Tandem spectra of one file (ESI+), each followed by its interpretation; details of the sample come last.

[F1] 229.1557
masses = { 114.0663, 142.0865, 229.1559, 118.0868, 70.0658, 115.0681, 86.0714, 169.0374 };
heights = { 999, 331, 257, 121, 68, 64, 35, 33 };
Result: Composition C11H21N2O3+; not identified further. A better scan would help confirm this. Retention time: 0.3 min.

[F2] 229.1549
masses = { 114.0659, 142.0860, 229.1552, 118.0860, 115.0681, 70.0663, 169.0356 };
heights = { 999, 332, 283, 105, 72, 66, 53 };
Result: Composition C11H21N2O3+; not identified further. A better scan would help confirm this. Some main peaks are unassigned, so the spectrum may be mixed. Retention time: 0.3 min.

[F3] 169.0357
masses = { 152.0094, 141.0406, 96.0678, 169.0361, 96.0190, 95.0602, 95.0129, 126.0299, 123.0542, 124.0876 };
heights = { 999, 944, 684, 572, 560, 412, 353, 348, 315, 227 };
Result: Losses from the precursor: NH3 to 152.0094, CO to 141.0406, HNCO to 126.0299. Tentatively Uric acid, O=c1[nH]c(=O)c2[nH]c(O)nc2[nH]1 (C5H4N4O3, [M+H]+). Likely class: Imidazopyrimidines. Estimated probability 0.56. Retention time: 0.3 min.
Structure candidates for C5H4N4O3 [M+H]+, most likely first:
56% Uric acid, O=c1[nH]c(=O)c2[nH]c(O)nc2[nH]1
44% none of these

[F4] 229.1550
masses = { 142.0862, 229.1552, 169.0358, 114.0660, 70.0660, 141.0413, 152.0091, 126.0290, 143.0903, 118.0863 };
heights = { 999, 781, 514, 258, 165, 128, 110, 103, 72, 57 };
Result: Tentatively Tmap, CC(C(=O)N1CCCC1C(=O)[O-])[N+](C)(C)C (C11H21N2O3, [M]+). A better scan would help confirm this. Estimated probability 0.63. Retention time: 0.3 min.
Structure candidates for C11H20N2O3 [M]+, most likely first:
63% Tmap, CC(C(=O)N1CCCC1C(=O)[O-])[N+](C)(C)C
37% none of these

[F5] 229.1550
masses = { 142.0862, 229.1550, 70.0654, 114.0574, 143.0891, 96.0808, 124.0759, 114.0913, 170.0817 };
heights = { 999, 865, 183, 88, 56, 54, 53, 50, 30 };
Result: Tentatively Tmap, CC(C(=O)N1CCCC1C(=O)[O-])[N+](C)(C)C (C11H21N2O3, [M]+). Estimated probability 0.69. Retention time: 0.4 min.
Structure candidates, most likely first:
69% Tmap, CC(C(=O)N1CCCC1C(=O)[O-])[N+](C)(C)C as [M]+
3% C[N+](C)(C)CCC(=O)N1CCCC1C(=O)O as [M]+ (in silico)
28% none of these

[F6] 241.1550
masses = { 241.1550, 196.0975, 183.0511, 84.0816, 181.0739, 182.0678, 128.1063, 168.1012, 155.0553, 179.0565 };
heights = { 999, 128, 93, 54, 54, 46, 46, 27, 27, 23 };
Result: Losses from the precursor: C2H7N to 196.0975. Tentative composition C12H21N2O3+. A better scan would help confirm this. Estimated probability 0.76. Retention time: 0.4 min.

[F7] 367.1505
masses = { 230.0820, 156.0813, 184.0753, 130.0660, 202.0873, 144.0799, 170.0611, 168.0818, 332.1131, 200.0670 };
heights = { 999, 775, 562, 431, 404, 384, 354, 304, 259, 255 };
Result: Losses from the precursor: H2O + NH3 to 332.1131. By mass alone: 156.0813 C11H10N+. Retention time: 0.5 min.

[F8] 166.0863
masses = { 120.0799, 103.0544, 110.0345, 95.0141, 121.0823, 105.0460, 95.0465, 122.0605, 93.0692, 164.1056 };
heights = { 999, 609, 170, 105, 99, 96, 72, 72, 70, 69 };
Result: Losses from the precursor: CH2O2 to 120.0799. Likely formula C9H11NO2 ([M+H]+, ion C9H12NO2+). A better scan would help confirm this. Estimated probability 0.84. Retention time: 0.6 min.
Structure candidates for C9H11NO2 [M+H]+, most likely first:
32% Phenylalanine, NC(Cc1ccccc1)C(=O)O
68% none of these

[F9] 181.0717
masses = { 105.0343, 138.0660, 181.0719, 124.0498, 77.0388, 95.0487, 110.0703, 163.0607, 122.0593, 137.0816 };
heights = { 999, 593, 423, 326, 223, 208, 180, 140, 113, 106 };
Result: Losses from the precursor: H2O to 163.0607, HNCO to 138.0660, CO2 to 137.0816. Likely formula C7H8N4O2 ([M+H]+, ion C7H9N4O2+). Estimated probability 0.98. Retention time: 0.7 min.
Structure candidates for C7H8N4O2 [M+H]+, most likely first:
16% Theobromine, Cn1cnc2c1c(=O)[nH]c(=O)n2C
7% 3,7-dimethyl-9H-purine-6,8-dione, Cn1cnc(=O)c2c1[nH]c(=O)n2C
5% 1,7-dimethyl-9H-purine-6,8-dione, Cn1cnc2[nH]c(=O)n(C)c2c1=O
4% 1,9-dimethyl-7H-purine-6,8-dione, Cn1cnc2c([nH]c(=O)n2C)c1=O
68% none of these

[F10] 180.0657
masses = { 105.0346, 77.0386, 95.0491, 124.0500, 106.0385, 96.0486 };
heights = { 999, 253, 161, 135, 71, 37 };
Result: Losses from the precursor: C2H5NO2 to 105.0346. Tentative composition C9H10NO3+. This spectrum alone may not be enough to confirm it. Retention time: 0.8 min.

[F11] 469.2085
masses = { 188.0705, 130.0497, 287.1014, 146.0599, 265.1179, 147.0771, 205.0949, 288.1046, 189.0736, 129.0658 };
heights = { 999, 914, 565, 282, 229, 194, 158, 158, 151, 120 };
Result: Tentative composition C24H29N4O6+. Likely class: Carboxylic acids and derivatives. A better scan would help confirm this. Estimated probability 0.74. Retention time: 0.9 min.

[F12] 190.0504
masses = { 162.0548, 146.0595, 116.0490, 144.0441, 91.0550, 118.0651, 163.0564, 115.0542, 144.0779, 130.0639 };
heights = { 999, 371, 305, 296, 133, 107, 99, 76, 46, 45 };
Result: Losses from the precursor: CO to 162.0548, CO2 to 146.0595, CH2O2 to 144.0441, C2H2O3 to 116.0490. Peaks explained: 162.0548 C9H8NO2+, 146.0595 C9H8NO+, 144.0441 C9H6NO+, 118.0651 C8H8N+, 116.0490 C8H6N+, 91.0550 C7H7+. [M+H]+ of C10H7NO3, probably Kynurenic acid, O=C(O)c1cc(=O)c2ccccc2[nH]1. Likely class: Quinolines and derivatives. Estimated probability 0.76. Retention time: 1.2 min.
Structure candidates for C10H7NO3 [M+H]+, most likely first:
76% Kynurenic acid, O=C(O)c1cc(=O)c2ccccc2[nH]1
5% 8-hydroxy-2-quinolinecarboxylic acid, O=C(O)c1ccc2cccc(O)c2n1
19% none of these

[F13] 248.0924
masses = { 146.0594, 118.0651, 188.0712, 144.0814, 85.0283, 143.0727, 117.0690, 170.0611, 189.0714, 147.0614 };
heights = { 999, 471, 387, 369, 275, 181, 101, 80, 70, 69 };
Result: Losses from the precursor: C2H4O2 to 188.0712. Likely formula C13H13NO4 ([M+H]+, ion C13H14NO4+). Estimated probability 0.81. Retention time: 1.2 min.

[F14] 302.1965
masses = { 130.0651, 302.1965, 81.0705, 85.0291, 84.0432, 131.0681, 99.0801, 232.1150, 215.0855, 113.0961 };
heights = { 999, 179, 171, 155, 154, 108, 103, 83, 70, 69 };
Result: Tentative composition C15H28NO5+. Estimated probability 0.59. Retention time: 2.3 min.

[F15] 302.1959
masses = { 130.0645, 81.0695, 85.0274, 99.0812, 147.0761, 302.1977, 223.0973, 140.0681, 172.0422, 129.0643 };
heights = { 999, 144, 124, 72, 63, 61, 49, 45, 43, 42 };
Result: Tentative composition C15H28NO5+. Estimated probability 0.59. Retention time: 2.4 min.

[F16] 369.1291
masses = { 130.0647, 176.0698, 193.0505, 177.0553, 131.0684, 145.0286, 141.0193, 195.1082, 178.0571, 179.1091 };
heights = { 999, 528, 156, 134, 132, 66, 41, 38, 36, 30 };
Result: Likely formula C16H17NO8 ([M+NH4]+, ion C16H21N2O8+). Estimated probability 0.78. Retention time: 2.7 min.
Structure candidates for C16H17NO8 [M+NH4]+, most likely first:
13% Indolylacetylglucuronide, O=C(Cc1c[nH]c2ccccc12)OC1OC(C(=O)O)C(O)C(O)C1O
4% O=C(O)Cc1cn(C2OC(C(=O)O)C(O)C(O)C2O)c2ccccc12 (in silico)
83% none of these

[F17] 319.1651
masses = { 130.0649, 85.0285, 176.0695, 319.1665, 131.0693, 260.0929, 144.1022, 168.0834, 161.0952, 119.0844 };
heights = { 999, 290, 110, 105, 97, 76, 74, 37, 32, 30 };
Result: Main product ions: 130.0649 C9H8N+, 85.0285 C4H5O2+. Tentatively C[N+](C)(C)CC(CC(=O)[O-])OC(=O)Cc1c[nH]c2ccccc12 (C17H22N2O4, [M+H]+). Likely class: Indoles and derivatives. Estimated probability 0.63. Retention time: 2.8 min.
Structure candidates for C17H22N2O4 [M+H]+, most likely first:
63% C[N+](C)(C)CC(CC(=O)[O-])OC(=O)Cc1c[nH]c2ccccc12
37% none of these

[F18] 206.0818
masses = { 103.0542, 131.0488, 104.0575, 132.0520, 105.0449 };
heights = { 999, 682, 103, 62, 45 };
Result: Losses from the precursor: C2H5NO2 to 131.0488. Tentative composition C11H12NO3+. A better scan would help confirm this. Estimated probability 0.78. Retention time: 3.1 min.

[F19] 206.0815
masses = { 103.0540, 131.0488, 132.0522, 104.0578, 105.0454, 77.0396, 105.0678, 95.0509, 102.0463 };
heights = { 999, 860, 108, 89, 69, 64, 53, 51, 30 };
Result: Losses from the precursor: C2H5NO2 to 131.0488. Composition C11H12NO3+; not identified further. Likely class: Indoles and derivatives. A better scan would help confirm this. Estimated probability 0.92. Retention time: 3.1 min.

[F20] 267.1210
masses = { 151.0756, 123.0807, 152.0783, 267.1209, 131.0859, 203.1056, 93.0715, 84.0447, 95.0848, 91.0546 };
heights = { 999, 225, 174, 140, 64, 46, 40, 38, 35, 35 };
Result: Likely formula C12H20O5 ([M+Na]+, ion C12H20NaO5+). This ion alone may not settle the call. Estimated probability 0.90. Retention time: 3.6 min.

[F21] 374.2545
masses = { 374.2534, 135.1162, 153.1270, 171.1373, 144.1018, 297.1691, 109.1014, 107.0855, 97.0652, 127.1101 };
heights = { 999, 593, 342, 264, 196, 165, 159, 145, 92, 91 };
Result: Likely formula C19H35NO6 ([M+H]+, ion C19H36NO6+). Estimated probability 0.80. Retention time: 3.7 min.
Structure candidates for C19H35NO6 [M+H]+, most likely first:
12% CCCCCC(O)C1CCC(CC(=O)OC(CC(=O)[O-])C[N+](C)(C)C)O1 (in silico)
88% none of these

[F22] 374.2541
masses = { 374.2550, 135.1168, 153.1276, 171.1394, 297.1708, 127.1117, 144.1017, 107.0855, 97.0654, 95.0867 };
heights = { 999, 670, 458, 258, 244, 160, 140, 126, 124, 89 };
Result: Peaks explained: 297.1708 C16H25O5+, 153.1276 C10H17O+, 135.1168 C10H15+, 127.1117 C8H15O+. Likely formula C19H35NO6 ([M+H]+, ion C19H36NO6+). Estimated probability 0.79. Retention time: 3.7 min.
Structure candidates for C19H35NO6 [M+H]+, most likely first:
12% CCCCCC(O)C1CCC(CC(=O)OC(CC(=O)[O-])C[N+](C)(C)C)O1 (in silico)
88% none of these

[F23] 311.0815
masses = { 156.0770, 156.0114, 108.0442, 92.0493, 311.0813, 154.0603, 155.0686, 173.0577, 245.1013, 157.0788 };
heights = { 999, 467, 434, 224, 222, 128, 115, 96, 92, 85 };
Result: Fragment formulas: 156.0770 C6H10N3O2+, 156.0114 C6H6NO2S+, 108.0442 C6H6NO+, 92.0493 C6H6N+. [M+H]+ of C12H14N4O4S, probably Sulfadimethoxine, COc1cc(NS(=O)(=O)c2ccc(N)cc2)nc(OC)n1. Likely class: Benzene and substituted derivatives. Estimated probability 0.78. Retention time: 3.7 min.
Structure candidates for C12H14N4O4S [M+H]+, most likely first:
78% Sulfadimethoxine, COc1cc(NS(=O)(=O)c2ccc(N)cc2)nc(OC)n1
9% sulphamoprine, COc1cc(OC)nc(NS(=O)(=O)c2ccc(N)cc2)n1
5% Sulfadoxine, COc1ncnc(NS(=O)(=O)c2ccc(N)cc2)c1OC
8% none of these

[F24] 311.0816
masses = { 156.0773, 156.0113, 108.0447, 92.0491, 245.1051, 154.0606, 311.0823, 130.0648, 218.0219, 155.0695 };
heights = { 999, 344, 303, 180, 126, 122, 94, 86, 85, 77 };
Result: [M+H]+ of C12H14N4O4S, probably Sulfadimethoxine, COc1cc(NS(=O)(=O)c2ccc(N)cc2)nc(OC)n1. Likely class: Benzene and substituted derivatives. Estimated probability 0.77. Retention time: 3.7 min.
Structure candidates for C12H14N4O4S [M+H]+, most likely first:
77% Sulfadimethoxine, COc1cc(NS(=O)(=O)c2ccc(N)cc2)nc(OC)n1
9% sulphamoprine, COc1cc(OC)nc(NS(=O)(=O)c2ccc(N)cc2)n1
5% Sulfadoxine, COc1ncnc(NS(=O)(=O)c2ccc(N)cc2)c1OC
9% none of these

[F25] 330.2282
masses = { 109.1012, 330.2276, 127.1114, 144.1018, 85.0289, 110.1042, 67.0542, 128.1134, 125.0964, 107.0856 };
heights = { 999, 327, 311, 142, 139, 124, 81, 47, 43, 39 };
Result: Likely formula C17H31NO5 ([M+H]+, ion C17H32NO5+). Estimated probability 0.88. Retention time: 3.8 min.

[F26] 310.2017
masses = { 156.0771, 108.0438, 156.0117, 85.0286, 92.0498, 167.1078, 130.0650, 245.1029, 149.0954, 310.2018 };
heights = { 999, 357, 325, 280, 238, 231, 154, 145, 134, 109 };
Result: Composition C17H28NO4+; not identified further. A better scan would help confirm this. Retention time: 3.8 min.

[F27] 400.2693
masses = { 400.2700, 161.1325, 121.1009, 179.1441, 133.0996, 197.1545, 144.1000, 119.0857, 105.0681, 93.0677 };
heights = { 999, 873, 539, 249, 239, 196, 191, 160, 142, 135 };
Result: Tentative composition C21H38NO6+. A better scan would help confirm this. Estimated probability 0.73. Retention time: 3.9 min.

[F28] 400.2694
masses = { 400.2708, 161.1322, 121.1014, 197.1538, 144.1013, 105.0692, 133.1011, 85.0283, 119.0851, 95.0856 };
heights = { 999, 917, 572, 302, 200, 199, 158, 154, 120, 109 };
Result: A weak lead: CAR 14:2;O2, C21H37NO6, [M+H]+. Estimated probability 0.57. Retention time: 3.9 min.

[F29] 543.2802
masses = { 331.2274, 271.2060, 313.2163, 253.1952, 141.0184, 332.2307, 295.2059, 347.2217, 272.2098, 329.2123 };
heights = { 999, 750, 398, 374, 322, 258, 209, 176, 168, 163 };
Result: Fragments: 331.2274 C21H31O3+, 313.2163 C21H29O2+, 271.2060 C19H27O+. Tentatively Cortolone-3-glucuronide, CC12CC(OC3OC(C(=O)O)C(O)C(O)C3O)CCC1CCC1C2C(=O)CC2(C)C1CCC2(O)C(O)CO or a related isomer (C27H42O11, [M+H]+). Likely class: Steroids and steroid derivatives. Estimated probability 0.51. Retention time: 3.9 min.
Structure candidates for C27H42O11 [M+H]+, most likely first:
23% CC12CCC(OC3OC(C(=O)O)C(O)C(O)C3O)CC1CCC1C2C(=O)CC2(C)C1CCC2(O)C(O)CO
13% Cortolone-3-glucuronide, CC12CC(OC3OC(C(=O)O)C(O)C(O)C3O)CCC1CCC1C2C(=O)CC2(C)C1CCC2(O)C(O)CO
5% CC12CCC(O)CC1CCC1C2C(O)CC2(C)C1CCC2(O)C(=O)COC1OC(C(=O)O)C(O)C(O)C1O
59% none of these

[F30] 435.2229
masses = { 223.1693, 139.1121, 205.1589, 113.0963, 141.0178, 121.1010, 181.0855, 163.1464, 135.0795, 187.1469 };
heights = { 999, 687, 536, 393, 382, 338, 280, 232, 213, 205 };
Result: Likely formula C20H34O10 ([M+H]+, ion C20H35O10+). Estimated probability 0.88. Retention time: 4.0 min.

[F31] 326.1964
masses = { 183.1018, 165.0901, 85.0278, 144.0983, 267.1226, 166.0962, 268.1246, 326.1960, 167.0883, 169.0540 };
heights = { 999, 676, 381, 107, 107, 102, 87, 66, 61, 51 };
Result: Losses from the precursor: C3H9N to 267.1226. Tentative composition C17H28NO5+. This spectrum alone may not be enough to confirm it. Estimated probability 0.68. Retention time: 4.2 min.

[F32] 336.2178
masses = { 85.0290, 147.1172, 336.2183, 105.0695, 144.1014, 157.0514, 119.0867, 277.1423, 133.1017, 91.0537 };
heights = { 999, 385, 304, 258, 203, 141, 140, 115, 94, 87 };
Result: Main product ions: 147.1172 C11H15+, 85.0290 C4H5O2+. A weak lead: CAR 12:4, C19H29NO4, [M+H]+. Estimated probability 0.63. Retention time: 4.2 min.

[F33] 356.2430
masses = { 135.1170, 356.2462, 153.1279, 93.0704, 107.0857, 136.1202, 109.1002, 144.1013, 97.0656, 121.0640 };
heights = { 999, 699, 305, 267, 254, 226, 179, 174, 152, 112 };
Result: By mass alone: 153.1279 C10H17O+, 135.1170 C10H15+, 107.0857 C8H11+, 93.0704 C7H9+. Ranked ion formulas (unconfirmed): C19H34NO5+, score 0.29. Retention time: 4.3 min.

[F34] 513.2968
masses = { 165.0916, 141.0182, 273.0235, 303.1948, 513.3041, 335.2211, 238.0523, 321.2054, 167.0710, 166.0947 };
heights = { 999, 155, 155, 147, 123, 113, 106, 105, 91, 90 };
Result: By mass alone: 165.0916 C10H13O2+, 141.0182 C6H5O4+. Retention time: 4.6 min.

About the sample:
Organism or sample type: Homo sapiens
MS platform: maXis
Treatment: shipping simulation
Material: urine
Project: Urine Storage Study 5.16.22
Tags: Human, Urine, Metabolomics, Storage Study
